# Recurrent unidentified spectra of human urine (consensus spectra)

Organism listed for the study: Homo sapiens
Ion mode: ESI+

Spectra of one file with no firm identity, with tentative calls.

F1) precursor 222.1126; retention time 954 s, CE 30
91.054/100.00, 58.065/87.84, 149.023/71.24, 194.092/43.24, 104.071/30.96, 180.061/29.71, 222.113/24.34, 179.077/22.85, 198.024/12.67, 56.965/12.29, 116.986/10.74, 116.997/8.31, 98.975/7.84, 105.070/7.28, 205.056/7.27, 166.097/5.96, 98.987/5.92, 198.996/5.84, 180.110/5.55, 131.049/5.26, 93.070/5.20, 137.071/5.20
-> Likely formula C12H15NO3 ([M+H]+, ion C12H16NO3+). (p = 0.80)

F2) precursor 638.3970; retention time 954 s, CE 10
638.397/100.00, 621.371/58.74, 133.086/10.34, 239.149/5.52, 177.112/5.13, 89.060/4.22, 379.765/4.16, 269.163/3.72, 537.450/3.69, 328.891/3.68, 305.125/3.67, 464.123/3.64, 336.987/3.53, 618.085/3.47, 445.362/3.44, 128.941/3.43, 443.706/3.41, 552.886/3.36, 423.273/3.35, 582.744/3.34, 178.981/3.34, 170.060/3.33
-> Mass differences fit NH3 to 621.371. Low-mass fragments fit 133.086 C6H13O3+, 89.060 C4H9O2+. Often a marker: 133.086 (polyethylene glycol unit); isomers are possible.

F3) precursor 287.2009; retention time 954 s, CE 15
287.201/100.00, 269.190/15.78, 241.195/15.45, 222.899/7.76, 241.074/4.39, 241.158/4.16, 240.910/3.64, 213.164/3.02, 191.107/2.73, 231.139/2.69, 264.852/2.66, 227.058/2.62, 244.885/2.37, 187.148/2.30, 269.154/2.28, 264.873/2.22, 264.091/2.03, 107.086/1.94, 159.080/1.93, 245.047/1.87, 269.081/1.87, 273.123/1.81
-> Likely formula C19H26O2 ([M+H]+, ion C19H27O2+). (p = 0.80)
